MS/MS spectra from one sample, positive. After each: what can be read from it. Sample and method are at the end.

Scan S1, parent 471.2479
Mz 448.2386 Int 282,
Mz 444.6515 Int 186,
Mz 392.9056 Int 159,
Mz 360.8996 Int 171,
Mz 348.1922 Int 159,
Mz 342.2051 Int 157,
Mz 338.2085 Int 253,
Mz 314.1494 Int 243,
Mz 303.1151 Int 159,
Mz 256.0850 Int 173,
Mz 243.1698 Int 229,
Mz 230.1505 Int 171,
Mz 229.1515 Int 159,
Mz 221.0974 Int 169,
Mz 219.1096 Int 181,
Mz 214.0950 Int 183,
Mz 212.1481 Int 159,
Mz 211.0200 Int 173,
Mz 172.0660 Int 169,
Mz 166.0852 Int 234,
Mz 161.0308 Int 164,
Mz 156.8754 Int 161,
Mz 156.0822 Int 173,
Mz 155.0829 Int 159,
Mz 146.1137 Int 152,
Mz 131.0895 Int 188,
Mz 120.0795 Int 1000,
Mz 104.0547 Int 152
Mass differences fit C5H7NO3 to 342.2051. No confident formula. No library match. tR 270 s.

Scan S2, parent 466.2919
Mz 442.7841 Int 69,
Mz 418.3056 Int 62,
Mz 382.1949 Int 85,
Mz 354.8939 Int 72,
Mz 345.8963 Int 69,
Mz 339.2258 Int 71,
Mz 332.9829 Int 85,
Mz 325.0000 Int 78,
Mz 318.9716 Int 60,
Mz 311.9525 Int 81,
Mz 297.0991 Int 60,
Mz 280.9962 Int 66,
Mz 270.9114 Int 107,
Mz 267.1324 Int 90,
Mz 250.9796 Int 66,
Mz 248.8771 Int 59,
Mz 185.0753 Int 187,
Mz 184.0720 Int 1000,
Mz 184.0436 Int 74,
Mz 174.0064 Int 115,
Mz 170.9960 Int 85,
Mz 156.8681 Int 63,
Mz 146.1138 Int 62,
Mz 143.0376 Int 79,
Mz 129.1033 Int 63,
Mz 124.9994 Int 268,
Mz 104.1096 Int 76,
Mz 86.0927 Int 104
Probably LPC 14:1, C22H44NO7P, as [M+H]+. tR 339 s.
Peaks: 124.9994 C2H6O4P+; 174.0064 C6H7O4P+•

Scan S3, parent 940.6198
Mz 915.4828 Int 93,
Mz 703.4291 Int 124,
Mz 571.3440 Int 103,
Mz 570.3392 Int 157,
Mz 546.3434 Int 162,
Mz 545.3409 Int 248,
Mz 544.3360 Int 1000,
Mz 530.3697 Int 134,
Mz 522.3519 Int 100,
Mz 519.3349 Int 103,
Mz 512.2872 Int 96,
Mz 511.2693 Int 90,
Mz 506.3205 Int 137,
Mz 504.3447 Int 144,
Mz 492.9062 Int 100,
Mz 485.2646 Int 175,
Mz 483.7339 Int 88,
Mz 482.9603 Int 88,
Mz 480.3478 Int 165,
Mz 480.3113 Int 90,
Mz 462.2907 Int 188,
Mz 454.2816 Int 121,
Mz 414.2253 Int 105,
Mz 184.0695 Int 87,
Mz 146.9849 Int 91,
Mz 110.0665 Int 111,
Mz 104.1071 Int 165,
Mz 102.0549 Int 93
By mass alone: 104.1071 C5H14NO+, 102.0549 C4H8NO2+. Commonly read as 104.1071 (choline), though other structures fit. No confident formula. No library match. tR 419 s.

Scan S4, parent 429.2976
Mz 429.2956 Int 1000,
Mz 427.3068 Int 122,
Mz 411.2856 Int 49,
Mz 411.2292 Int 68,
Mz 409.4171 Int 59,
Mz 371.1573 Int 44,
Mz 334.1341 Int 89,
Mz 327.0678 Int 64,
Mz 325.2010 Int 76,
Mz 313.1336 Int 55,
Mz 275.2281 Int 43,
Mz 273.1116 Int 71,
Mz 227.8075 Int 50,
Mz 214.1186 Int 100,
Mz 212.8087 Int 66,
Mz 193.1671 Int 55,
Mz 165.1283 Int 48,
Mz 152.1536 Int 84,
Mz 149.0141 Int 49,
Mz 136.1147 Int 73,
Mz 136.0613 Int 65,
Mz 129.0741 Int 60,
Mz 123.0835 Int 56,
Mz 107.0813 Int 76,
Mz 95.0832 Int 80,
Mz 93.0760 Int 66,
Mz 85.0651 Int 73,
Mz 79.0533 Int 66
Mass differences fit H2O to 411.2856. By mass alone: 165.1283 C11H17O+, 107.0813 C3H11N2O2+. No confident formula. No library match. tR 509 s.

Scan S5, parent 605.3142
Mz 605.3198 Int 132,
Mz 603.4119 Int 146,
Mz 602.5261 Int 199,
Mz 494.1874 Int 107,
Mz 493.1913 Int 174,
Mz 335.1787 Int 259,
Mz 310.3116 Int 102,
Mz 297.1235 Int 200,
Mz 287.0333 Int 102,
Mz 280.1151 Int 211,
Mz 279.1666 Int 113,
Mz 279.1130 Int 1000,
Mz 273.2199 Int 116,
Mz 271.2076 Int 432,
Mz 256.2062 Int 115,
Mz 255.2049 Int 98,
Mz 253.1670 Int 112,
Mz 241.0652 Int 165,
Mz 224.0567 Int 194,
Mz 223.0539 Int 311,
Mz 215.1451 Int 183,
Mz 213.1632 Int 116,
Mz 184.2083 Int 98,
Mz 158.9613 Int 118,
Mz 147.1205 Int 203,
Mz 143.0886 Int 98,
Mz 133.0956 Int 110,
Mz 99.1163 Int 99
Likely Bis (2,4-di-tert-butylphenyl) pentaerythritol diphosphite, CC(C)(C)c1ccc(OP2OCC3(CO2)COP(Oc2ccc(C(C)(C)C)cc2C(C)(C)C)OC3)c(C(C)(C)C)c1 (C33H50O6P2, [M+H]+). tR 658 s.

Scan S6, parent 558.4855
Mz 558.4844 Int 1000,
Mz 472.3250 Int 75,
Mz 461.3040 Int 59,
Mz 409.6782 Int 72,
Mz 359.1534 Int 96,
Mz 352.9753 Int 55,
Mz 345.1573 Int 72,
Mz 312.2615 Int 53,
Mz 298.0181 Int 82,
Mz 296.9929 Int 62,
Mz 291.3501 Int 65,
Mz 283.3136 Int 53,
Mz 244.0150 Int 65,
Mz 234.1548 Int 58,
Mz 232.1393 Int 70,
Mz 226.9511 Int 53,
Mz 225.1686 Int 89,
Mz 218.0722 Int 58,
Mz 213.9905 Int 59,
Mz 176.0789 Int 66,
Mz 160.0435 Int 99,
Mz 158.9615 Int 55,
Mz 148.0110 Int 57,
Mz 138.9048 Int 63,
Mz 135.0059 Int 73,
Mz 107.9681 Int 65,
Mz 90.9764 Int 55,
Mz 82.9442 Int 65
Best ion formula, uncertain: C34H65NNaO3+. Another ion of the same compound would help confirm this. tR 681 s.

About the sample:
Sample origin: Homo sapiens
Instrument: maXis
Preparation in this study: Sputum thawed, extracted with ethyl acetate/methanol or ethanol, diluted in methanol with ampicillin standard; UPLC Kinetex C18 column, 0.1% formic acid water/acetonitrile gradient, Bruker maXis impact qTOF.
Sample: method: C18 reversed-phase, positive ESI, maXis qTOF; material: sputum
Study: Cross Sectional CF Sputum Samples
Accession: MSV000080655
